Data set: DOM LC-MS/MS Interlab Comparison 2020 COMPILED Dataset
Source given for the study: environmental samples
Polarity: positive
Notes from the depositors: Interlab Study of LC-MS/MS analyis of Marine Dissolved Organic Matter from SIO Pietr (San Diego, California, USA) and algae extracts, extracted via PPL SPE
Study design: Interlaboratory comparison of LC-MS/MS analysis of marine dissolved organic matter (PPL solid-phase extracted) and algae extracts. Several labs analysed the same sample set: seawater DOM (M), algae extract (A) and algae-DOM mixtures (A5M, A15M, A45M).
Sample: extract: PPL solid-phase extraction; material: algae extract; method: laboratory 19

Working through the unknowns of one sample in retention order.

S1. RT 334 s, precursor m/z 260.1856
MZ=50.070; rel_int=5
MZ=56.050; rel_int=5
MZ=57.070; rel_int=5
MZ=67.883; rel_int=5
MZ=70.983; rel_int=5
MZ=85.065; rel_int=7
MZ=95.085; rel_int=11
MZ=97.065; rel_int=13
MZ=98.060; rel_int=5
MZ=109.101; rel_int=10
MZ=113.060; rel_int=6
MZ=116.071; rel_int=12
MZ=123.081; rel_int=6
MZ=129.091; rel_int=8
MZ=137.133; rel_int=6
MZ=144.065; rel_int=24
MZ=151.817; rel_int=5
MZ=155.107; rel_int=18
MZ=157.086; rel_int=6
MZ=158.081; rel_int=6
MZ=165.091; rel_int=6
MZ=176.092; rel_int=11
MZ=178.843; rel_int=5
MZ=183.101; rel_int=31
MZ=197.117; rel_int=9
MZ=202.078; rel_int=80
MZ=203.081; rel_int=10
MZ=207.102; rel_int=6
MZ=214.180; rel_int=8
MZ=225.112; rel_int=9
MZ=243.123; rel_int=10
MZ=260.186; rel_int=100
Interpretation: Ion formula C13H26NO4+; adduct and structure open. A better scan would help confirm this.
Peak formulas, by exact mass: 260.186 = C13H26NO4+ precursor; 214.180 = C12H24NO2+ (CH2O2 lost); 197.117 = C11H17O3+ (C2H9NO lost); 183.101 = C10H15O3+ (C3H11NO lost); 176.092 = C7H14NO4+ (C6H12 lost); 165.091 = C10H13O2+ (C3H13NO2 lost); 158.081 = C7H12NO3+ (C6H14O lost); 157.086 = C8H13O3+ (C5H13NO lost); 155.107 = C9H15O2+ (C4H11NO2 lost); 137.133 = C10H17+ (C3H9NO4 lost); 129.091 = C7H13O2+ (C6H13NO2 lost); 113.060 = C6H9O2+ (C7H17NO2 lost); 109.101 = C8H13+ (C5H13NO4 lost); 97.065 = C6H9O+ (C7H17NO3 lost); 95.085 = C7H11+ (C6H15NO4 lost); 85.065 = C5H9O+ (C8H17NO3 lost); 57.070 = C4H9+

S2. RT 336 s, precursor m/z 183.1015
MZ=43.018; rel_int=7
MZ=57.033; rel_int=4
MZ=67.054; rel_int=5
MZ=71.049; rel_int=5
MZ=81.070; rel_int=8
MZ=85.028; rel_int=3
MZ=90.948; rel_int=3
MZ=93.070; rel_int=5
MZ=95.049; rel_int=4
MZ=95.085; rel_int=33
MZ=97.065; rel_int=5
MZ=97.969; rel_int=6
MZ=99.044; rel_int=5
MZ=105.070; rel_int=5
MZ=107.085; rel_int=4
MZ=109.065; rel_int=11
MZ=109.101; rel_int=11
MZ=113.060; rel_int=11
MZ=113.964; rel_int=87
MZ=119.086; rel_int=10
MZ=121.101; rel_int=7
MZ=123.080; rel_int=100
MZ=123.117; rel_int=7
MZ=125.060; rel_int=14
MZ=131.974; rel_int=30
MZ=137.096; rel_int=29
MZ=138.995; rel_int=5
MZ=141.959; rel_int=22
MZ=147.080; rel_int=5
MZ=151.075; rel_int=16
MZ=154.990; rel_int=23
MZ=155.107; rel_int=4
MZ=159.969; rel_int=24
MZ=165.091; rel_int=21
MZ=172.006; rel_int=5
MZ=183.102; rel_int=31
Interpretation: Likely formula C10H14O3 ([M+H]+, ion C10H15O3+). A better scan would help confirm this.
Peak formulas, by exact mass: 183.102 = C10H15O3+ precursor; 165.091 = C10H13O2+ (H2O lost); 155.107 = C9H15O2+ (CO lost); 151.075 = C9H11O2+ (CH4O lost); 147.080 = C10H11O+ (2 H2O lost); 125.060 = C7H9O2+ (C3H6O lost); 119.086 = C9H11+ (CH2O2 + H2O lost); 113.060 = C6H9O2+ (C4H6O lost); 109.101 = C8H13+ (C2H2O3 lost); 109.065 = C7H9O+ (C3H6O2 lost); 105.070 = C8H9+ (C2H6O3 lost); 99.044 = C5H7O2+ (C5H8O lost); 97.065 = C6H9O+ (C4H6O2 lost); 95.085 = C7H11+ (C3H4O3 lost); 95.049 = C6H7O+ (C4H8O2 lost); 93.070 = C7H9+ (C3H6O3 lost); 81.070 = C6H9+ (C4H6O3 lost); 71.049 = C4H7O+ (C6H8O2 lost); 67.054 = C5H7+ (C5H8O3 lost); 57.033 = C3H5O+ (C7H10O2 lost); 43.018 = C2H3O+ (C8H12O2 lost)

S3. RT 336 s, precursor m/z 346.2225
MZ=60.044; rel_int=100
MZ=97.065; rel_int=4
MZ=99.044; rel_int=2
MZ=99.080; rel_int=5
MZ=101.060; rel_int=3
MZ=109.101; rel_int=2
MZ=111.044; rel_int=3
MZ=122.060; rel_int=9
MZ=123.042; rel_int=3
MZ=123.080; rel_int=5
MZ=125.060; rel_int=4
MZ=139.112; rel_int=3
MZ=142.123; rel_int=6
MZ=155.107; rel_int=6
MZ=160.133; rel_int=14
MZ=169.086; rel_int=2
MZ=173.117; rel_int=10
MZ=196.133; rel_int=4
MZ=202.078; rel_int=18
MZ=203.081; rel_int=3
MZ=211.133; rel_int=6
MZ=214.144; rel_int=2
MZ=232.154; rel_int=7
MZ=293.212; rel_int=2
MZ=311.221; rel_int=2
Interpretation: Best ion formula, uncertain: C17H32NO6+. This ion alone may not settle the call.
Peak formulas, by exact mass: 232.154 = C11H22NO4+ (C6H10O2 lost); 211.133 = C12H19O3+ (C5H13NO3 lost); 196.133 = C11H18NO2+ (C6H14O4 lost); 173.117 = C9H17O3+ (C8H15NO3 lost); 160.133 = C8H18NO2+ (C9H14O4 lost); 155.107 = C9H15O2+ (C8H17NO4 lost); 142.123 = C8H16NO+; 122.060 = C7H8NO+; 99.080 = C6H11O+; 97.065 = C6H9O+; 60.044 = C2H6NO+
